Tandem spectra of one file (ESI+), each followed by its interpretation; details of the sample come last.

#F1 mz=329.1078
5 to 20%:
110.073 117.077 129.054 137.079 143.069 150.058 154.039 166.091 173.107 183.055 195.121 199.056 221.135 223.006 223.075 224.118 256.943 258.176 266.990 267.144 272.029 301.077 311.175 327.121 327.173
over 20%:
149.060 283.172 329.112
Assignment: Small ions: 173.107 C11H13N2+. No formula scored well. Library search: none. Observed at 1.8 min.

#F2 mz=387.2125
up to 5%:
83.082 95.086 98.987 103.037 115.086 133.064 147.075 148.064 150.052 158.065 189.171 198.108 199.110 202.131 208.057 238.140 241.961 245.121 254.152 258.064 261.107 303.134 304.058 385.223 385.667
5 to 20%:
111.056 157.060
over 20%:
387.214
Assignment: Small ions: 157.060 C6H9N2O3+, 115.086 C5H11N2O+. No formula scored well. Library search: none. Observed at 2.2 min.

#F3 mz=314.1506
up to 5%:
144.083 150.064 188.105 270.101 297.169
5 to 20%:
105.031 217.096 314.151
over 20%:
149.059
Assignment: Formula candidates: C17H20N3O3+ 0.26. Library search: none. Observed at 2.3 min.

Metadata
Organism: Homo sapiens
Instrument: maXis
Preparation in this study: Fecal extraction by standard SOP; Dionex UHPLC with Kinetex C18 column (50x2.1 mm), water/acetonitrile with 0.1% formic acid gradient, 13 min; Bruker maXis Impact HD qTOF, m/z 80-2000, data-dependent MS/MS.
Material: feces
Data set: Danone fermentation study
